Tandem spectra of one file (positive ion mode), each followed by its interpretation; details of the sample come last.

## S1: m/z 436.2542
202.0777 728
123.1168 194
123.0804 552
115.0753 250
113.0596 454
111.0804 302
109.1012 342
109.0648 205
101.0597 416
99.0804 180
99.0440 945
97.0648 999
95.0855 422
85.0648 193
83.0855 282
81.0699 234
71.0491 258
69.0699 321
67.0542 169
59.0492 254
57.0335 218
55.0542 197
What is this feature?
Ion C20H38NO9+, likely [M+NH4]+ of C20H34O9; structure open. (p = 0.83). Eluted at 11.7 min.
Peaks:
  115.0753 C6H11O2+
  113.0596 C6H9O2+
  111.0804 C7H11O+
  109.1012 C8H13+
  109.0648 C7H9O+
  101.0597 C5H9O2+
  99.0804 C6H11O+
  99.0440 C5H7O2+
  97.0648 C6H9O+
  95.0855 C7H11+
  85.0648 C5H9O+
  83.0855 C6H11+
  81.0699 C6H9+
  71.0491 C4H7O+
  69.0699 C5H9+
  67.0542 C5H7+
  59.0492 C3H7O+
  57.0335 C3H5O+
  55.0542 C4H7+

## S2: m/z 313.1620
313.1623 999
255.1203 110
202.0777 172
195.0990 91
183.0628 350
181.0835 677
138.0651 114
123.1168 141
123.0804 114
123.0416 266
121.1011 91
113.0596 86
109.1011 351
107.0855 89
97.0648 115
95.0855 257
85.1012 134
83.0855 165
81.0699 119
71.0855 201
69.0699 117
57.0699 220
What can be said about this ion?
Ion C14H26NaO6+, likely [M+Na]+ of C14H26O6; structure open. (p = 0.79). Eluted at 11.8 min.
Peaks:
  313.1623 C14H26NaO6+ (precursor)
  255.1203 C11H20NaO5+ loss of C3H6O
  195.0990 C9H16NaO3+ loss of C5H10O3
  183.0628 C7H12NaO4+ loss of C7H14O2
  181.0835 C8H14NaO3+ loss of C6H12O3
  123.0416 C5H8NaO2+ loss of C9H18O4
  113.0596 C6H9O2+
  109.1011 C8H13+
  107.0855 C8H11+
  97.0648 C6H9O+
  95.0855 C7H11+
  85.1012 C6H13+
  83.0855 C6H11+
  81.0699 C6H9+
  71.0855 C5H11+
  69.0699 C5H9+
  57.0699 C4H9+

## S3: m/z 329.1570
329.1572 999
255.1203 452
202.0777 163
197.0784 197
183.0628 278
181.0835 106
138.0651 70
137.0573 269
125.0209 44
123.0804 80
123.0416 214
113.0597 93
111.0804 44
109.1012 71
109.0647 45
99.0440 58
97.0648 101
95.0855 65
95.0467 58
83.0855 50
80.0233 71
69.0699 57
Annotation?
Ion C14H26NaO7+, likely [M+Na]+ of C14H26O7; structure open. (p = 0.79). Eluted at 11.6 min.
Peaks:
  329.1572 C14H26NaO7+ (precursor)
  255.1203 C11H20NaO5+ loss of C3H6O2
  197.0784 C8H14NaO4+ loss of C6H12O3
  183.0628 C7H12NaO4+ loss of C7H14O3
  181.0835 C8H14NaO3+ loss of C6H12O4
  137.0573 C6H10NaO2+ loss of C8H16O5
  125.0209 C4H6NaO3+
  123.0416 C5H8NaO2+
  113.0597 C6H9O2+
  111.0804 C7H11O+
  109.1012 C8H13+
  109.0647 C7H9O+
  99.0440 C5H7O2+
  97.0648 C6H9O+
  95.0855 C7H11+
  95.0467 C4H8NaO+
  83.0855 C6H11+
  69.0699 C5H9+

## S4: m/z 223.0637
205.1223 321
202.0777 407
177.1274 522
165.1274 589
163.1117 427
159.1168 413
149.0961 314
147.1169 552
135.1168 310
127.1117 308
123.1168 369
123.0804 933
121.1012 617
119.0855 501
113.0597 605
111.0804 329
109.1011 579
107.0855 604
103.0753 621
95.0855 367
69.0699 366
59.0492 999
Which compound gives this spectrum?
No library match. Formula: undetermined. By mass alone: 127.1117 C8H15O+, 119.0855 C9H11+, 113.0597 C6H9O2+, 111.0804 C7H11O+, 107.0855 C8H11+, 103.0753 C5H11O2+, 95.0855 C7H11+, 69.0699 C5H9+, 59.0492 C3H7O+. Eluted at 11.6 min.

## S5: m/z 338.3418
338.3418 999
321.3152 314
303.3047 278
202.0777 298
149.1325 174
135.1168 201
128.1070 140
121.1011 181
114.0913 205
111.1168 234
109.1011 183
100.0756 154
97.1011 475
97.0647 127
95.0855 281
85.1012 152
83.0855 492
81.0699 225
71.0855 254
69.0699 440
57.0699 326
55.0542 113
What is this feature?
Ion C22H44NO+, likely [M+H]+ of C22H43NO; structure open. (p = 0.95). Eluted at 11.7 min.
Peaks:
  338.3418 C22H44NO+ (precursor)
  321.3152 C22H41O+ loss of NH3
  303.3047 C22H39+ loss of H2O + NH3
  149.1325 C11H17+ loss of C11H27NO
  135.1168 C10H15+
  128.1070 C7H14NO+
  114.0913 C6H12NO+
  111.1168 C8H15+
  109.1011 C8H13+
  100.0756 C5H10NO+
  97.1011 C7H13+
  97.0647 C6H9O+
  95.0855 C7H11+
  85.1012 C6H13+
  83.0855 C6H11+
  81.0699 C6H9+
  71.0855 C5H11+
  69.0699 C5H9+
  57.0699 C4H9+
  55.0542 C4H7+

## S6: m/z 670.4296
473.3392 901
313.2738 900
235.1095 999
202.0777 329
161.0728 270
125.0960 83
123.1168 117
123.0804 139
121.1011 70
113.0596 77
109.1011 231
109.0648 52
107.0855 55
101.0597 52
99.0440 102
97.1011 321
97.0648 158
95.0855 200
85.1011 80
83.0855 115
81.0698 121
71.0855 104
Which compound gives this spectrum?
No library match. Candidate ion formulas, none certain: C32H65NO11P+ (score 0.77, explains 100%). Under C32H65NO11P+: fragment formulas: 473.3392 C26H50O5P+, 313.2738 C19H37O3+, 235.1095 C10H20O4P+, 113.0596 C6H9O2+, 109.1011 C8H13+, 109.0648 C7H9O+, 107.0855 C8H11+, 101.0597 C5H9O2+, 99.0440 C5H7O2+, 97.1011 C7H13+, 97.0648 C6H9O+, 95.0855 C7H11+, 85.1011 C6H13+, 83.0855 C6H11+, 81.0698 C6H9+, 71.0855 C5H11+. Eluted at 11.6 min.

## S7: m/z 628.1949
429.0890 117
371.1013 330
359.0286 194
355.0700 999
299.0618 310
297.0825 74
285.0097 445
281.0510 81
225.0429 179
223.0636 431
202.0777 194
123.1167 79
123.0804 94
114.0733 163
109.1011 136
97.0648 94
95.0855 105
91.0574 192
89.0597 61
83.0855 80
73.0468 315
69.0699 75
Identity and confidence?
Likely siloxane background ion. (p = 0.95). Eluted at 11.6 min.

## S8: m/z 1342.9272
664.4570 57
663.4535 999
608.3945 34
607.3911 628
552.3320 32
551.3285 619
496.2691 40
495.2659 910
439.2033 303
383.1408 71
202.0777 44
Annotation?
Best ion formula, uncertain: C84H130NO8P2+. Another ion of the same compound would help confirm this. Much of the strong signal is not assigned to this ion. Eluted at 11.6 min.

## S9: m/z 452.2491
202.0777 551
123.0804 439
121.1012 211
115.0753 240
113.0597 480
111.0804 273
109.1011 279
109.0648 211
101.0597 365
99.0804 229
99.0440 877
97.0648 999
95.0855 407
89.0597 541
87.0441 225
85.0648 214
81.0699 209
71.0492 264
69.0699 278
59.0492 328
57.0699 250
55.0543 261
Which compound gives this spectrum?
Best ion formula, uncertain: C20H38NO10+. Another ion of the same compound would help confirm this. (p = 0.55). Eluted at 11.7 min.
Peaks:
  115.0753 C6H11O2+
  113.0597 C6H9O2+
  111.0804 C7H11O+
  109.1011 C8H13+
  109.0648 C7H9O+
  101.0597 C5H9O2+
  99.0804 C6H11O+
  99.0440 C5H7O2+
  97.0648 C6H9O+
  95.0855 C7H11+
  89.0597 C4H9O2+
  87.0441 C4H7O2+
  85.0648 C5H9O+
  81.0699 C6H9+
  71.0492 C4H7O+
  69.0699 C5H9+
  59.0492 C3H7O+
  57.0699 C4H9+
  55.0543 C4H7+

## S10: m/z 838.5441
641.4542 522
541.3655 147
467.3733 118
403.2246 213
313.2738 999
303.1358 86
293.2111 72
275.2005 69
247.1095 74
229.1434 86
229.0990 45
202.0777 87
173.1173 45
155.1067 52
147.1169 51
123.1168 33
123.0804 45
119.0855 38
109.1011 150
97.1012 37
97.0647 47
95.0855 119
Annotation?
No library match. Formula: undetermined. By mass alone: 155.1067 C9H15O2+, 147.1169 C11H15+, 109.1011 C8H13+, 95.0855 C7H11+. Eluted at 11.7 min.

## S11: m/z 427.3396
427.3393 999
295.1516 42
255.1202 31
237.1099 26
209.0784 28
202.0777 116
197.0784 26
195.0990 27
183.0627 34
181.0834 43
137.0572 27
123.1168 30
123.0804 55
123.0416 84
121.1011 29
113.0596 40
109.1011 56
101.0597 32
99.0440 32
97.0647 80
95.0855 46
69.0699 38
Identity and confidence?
Ion C23H48NaO5+, likely [M+Na]+ of C23H48O5; structure open. Another ion of the same compound would help confirm this. (p = 0.74). Eluted at 11.6 min.
Peaks:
  427.3393 C23H48NaO5+ (precursor)
  113.0596 C6H9O2+
  109.1011 C8H13+
  101.0597 C5H9O2+
  99.0440 C5H7O2+
  97.0647 C6H9O+
  95.0855 C7H11+
  69.0699 C5H9+

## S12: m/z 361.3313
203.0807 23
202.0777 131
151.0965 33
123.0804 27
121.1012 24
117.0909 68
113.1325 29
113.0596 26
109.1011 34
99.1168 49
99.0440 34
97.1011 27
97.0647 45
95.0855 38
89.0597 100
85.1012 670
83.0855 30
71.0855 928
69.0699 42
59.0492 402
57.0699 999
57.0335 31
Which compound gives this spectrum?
[M+H]+ of C21H44O4; a weak lead is 1-[1-(1-dodecoxypropan-2-yloxy)propan-2-yloxy]propan-2-ol, CCCCCCCCCCCCOCC(C)OCC(C)OCC(C)O or something close to it. (p = 0.52). Eluted at 11.7 min.
Ranked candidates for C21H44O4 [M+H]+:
  0.52 1-[1-(1-dodecoxypropan-2-yloxy)propan-2-yloxy]propan-2-ol, CCCCCCCCCCCCOCC(C)OCC(C)OCC(C)O
  0.08 2-[2-(2-dodecoxypropoxy)propoxy]propan-1-ol, CCCCCCCCCCCCOC(C)COC(C)COC(C)CO
  0.40 something else
Peaks:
  117.0909 C6H13O2+
  99.1168 C7H15+
  97.0647 C6H9O+
  85.1012 C6H13+
  71.0855 C5H11+
  69.0699 C5H9+
  59.0492 C3H7O+
  57.0699 C4H9+

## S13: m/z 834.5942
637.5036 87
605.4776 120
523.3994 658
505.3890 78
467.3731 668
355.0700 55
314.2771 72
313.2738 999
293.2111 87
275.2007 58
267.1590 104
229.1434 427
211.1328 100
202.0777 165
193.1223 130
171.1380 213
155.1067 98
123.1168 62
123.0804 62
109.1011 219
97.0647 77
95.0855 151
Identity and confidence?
Ion C44H84NO13+, likely [M+NH4]+ of C44H80O13; structure open. (p = 0.81). Eluted at 11.7 min.
Peaks:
  637.5036 C38H69O7+ loss of C6H15NO6
  523.3994 C31H55O6+
  467.3731 C28H51O5+
  313.2738 C19H37O3+
  293.2111 C18H29O3+
  275.2007 C18H27O2+
  267.1590 C15H23O4+
  229.1434 C12H21O4+
  211.1328 C12H19O3+
  193.1223 C12H17O2+
  171.1380 C10H19O2+
  155.1067 C9H15O2+
  109.1011 C8H13+
  97.0647 C6H9O+
  95.0855 C7H11+

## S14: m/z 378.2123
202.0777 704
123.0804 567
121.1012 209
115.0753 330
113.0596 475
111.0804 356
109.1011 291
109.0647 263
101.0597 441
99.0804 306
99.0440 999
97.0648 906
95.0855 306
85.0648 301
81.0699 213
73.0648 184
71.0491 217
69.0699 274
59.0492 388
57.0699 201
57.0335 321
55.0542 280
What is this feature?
Ion C17H32NO8+, likely [M+NH4]+ of C17H28O8; structure open. (p = 0.86). Eluted at 11.6 min.
Ranked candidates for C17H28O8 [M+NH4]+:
  0.13 C(OCC(COCC1CO1)(COCC1CO1)COCC1CO1)C1CO1
  0.87 something else
Peaks:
  115.0753 C6H11O2+
  113.0596 C6H9O2+
  111.0804 C7H11O+
  109.1011 C8H13+
  109.0647 C7H9O+
  101.0597 C5H9O2+
  99.0804 C6H11O+
  99.0440 C5H7O2+
  97.0648 C6H9O+
  95.0855 C7H11+
  85.0648 C5H9O+
  81.0699 C6H9+
  73.0648 C4H9O+
  71.0491 C4H7O+
  69.0699 C5H9+
  59.0492 C3H7O+
  57.0699 C4H9+
  57.0335 C3H5O+
  55.0542 C4H7+

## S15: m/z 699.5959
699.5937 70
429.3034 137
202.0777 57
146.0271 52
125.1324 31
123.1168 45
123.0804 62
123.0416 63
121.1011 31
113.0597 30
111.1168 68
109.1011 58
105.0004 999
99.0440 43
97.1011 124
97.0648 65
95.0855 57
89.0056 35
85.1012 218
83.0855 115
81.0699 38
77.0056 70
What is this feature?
Best ion formula, uncertain: C42H83O5S+. (p = 0.58). Eluted at 11.7 min.
Ranked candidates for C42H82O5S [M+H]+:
  0.23 octadecyl 3-(3-octadecoxy-3-oxopropyl)sulfinylpropanoate, CCCCCCCCCCCCCCCCCCOC(=O)CCS(=O)CCC(=O)OCCCCCCCCCCCCCCCCCC
  0.03 CC(C)CCCCCCCCCCCCCCCOC(=O)CC[S+]([O-])CCC(=O)OCCCCCCCCCCCCCCCC(C)C (in silico)
  0.74 something else
Peaks:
  699.5937 C42H83O5S+ (precursor)
  429.3034 C24H45O4S+
  111.1168 C8H15+
  109.1011 C8H13+
  105.0004 C3H5O2S+
  99.0440 C5H7O2+
  97.1011 C7H13+
  97.0648 C6H9O+
  95.0855 C7H11+
  85.1012 C6H13+
  83.0855 C6H11+
  77.0056 C2H5OS+

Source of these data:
Source given for the study: environmental samples
This injection: material: algae extract; extract: PPL solid-phase extraction; method: laboratory 19
Study: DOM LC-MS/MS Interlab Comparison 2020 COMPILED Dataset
